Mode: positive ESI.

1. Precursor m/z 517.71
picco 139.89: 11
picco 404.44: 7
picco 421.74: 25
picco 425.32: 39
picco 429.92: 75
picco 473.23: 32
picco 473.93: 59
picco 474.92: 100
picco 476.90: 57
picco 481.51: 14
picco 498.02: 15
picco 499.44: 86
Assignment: Reads as inorganic or metal-containing ion. Confidence 0.65. The spectrum may be mixed. It comes off at 22.3 min. Energy setting: 35.

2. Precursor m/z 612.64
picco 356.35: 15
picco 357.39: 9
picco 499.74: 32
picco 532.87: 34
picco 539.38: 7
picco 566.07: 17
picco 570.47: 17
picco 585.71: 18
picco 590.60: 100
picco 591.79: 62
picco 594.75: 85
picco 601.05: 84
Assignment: Reads as inorganic or metal-containing ion. Confidence 0.65. It comes off at 22.4 min. Energy setting: 35.

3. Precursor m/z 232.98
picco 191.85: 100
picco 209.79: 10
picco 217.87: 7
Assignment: Reads as inorganic or metal-containing ion. Confidence 0.65. It comes off at 22.6 min. Energy setting: 35.

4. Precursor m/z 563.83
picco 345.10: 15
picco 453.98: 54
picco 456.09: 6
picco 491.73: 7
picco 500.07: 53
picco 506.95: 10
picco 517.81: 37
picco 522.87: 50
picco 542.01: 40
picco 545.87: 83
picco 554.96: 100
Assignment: Reads as inorganic or metal-containing ion. Confidence 0.65. It comes off at 22.8 min. Energy setting: 35.

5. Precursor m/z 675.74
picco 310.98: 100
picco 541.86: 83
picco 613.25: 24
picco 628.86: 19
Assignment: Reads as inorganic or metal-containing ion. Confidence 0.65. It comes off at 22.9 min. Energy setting: 35.

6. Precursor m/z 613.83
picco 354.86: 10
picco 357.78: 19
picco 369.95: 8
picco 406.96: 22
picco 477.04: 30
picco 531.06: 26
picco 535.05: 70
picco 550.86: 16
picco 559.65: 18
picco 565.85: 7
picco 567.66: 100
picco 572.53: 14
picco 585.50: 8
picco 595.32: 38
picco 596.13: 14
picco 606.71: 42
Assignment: Reads as inorganic or metal-containing ion. Confidence 0.65. The spectrum may be mixed. It comes off at 23.2 min. Energy setting: 35.

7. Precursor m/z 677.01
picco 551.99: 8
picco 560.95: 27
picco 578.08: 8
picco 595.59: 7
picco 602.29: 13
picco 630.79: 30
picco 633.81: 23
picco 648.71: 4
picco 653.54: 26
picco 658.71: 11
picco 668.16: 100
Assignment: Reads as inorganic or metal-containing ion. Confidence 0.65. It comes off at 23.3 min. Energy setting: 35.

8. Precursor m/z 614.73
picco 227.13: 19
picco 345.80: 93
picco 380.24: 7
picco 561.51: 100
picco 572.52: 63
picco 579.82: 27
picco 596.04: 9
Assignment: Reads as inorganic or metal-containing ion. Confidence 0.65. It comes off at 23.9 min. Energy setting: 35.

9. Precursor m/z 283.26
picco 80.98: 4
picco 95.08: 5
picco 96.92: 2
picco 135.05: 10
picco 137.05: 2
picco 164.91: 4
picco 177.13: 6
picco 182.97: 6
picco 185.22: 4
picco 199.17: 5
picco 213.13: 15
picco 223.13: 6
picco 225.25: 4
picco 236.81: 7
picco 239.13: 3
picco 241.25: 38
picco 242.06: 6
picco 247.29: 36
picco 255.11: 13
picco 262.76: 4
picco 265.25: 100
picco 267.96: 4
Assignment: Likely formula C18H34O2 ([M+H]+, ion C18H35O2+). It comes off at 23.9 min. Energy setting: 35.

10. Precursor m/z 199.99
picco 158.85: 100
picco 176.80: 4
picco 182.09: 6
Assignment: Reads as inorganic or metal-containing ion. Confidence 0.65. The spectrum may be mixed. It comes off at 24.1 min. Energy setting: 35.

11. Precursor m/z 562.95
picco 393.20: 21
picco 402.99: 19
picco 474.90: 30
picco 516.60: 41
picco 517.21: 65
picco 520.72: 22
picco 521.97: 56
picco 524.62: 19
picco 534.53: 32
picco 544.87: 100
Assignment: Reads as inorganic or metal-containing ion. Confidence 0.65. It comes off at 24.1 min. Energy setting: 35.

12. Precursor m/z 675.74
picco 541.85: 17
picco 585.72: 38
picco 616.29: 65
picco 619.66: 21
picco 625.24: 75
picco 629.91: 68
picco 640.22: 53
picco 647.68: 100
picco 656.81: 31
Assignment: Reads as inorganic or metal-containing ion. Confidence 0.65. It comes off at 24.2 min. Energy setting: 35.

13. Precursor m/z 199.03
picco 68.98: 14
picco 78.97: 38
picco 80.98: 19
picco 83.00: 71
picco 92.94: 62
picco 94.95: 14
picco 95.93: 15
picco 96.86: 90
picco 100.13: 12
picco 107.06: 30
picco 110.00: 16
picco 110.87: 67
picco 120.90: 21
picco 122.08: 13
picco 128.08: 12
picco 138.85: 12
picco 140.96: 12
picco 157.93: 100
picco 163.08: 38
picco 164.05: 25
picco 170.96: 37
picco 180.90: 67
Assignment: Reads as inorganic or metal-containing ion. Confidence 0.65. It comes off at 24.3 min. Energy setting: 35.

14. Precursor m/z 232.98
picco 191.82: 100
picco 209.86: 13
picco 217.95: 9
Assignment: Reads as inorganic or metal-containing ion. Confidence 0.80. It comes off at 24.4 min. Energy setting: 35.

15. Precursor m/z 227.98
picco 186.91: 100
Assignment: Reads as inorganic or metal-containing ion. Confidence 0.65. It comes off at 24.4 min. Energy setting: 35.

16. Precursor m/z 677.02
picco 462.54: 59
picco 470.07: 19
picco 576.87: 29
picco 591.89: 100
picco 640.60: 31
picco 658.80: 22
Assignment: Reads as inorganic or metal-containing ion. Confidence 0.65. It comes off at 24.6 min. Energy setting: 35.

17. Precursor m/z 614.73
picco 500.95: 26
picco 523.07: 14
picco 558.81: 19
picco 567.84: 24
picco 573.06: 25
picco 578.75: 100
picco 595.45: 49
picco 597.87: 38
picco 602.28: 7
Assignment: Reads as inorganic or metal-containing ion. Confidence 0.65. It comes off at 24.8 min. Energy setting: 35.

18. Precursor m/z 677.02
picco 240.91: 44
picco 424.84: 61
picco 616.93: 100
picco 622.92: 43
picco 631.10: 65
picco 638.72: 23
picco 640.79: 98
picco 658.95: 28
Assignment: Reads as inorganic or metal-containing ion. Confidence 0.65. It comes off at 25.5 min. Energy setting: 35.

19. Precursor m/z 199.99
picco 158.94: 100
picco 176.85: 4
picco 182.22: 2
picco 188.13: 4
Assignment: Reads as inorganic or metal-containing ion. Confidence 0.65. It comes off at 25.8 min. Energy setting: 35.

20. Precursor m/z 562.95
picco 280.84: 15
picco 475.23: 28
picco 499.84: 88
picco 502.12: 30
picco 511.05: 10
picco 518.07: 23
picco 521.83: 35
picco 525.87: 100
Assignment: Reads as inorganic or metal-containing ion. Confidence 0.65. It comes off at 25.9 min. Energy setting: 35.

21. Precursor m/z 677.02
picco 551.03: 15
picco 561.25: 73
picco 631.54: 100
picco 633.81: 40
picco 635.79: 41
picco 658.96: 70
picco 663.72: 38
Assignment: Reads as inorganic or metal-containing ion. Confidence 0.65. It comes off at 26.4 min. Energy setting: 35.

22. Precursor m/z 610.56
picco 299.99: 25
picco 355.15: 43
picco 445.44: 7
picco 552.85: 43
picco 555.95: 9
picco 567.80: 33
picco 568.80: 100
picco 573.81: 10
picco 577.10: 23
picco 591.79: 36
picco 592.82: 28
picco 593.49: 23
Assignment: Reads as inorganic or metal-containing ion. Confidence 0.65. It comes off at 26.6 min. Energy setting: 35.

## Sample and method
Mass spectrometer: LTQ-FT (Thermo Fisher Scientific)
Run details: blank injection
Data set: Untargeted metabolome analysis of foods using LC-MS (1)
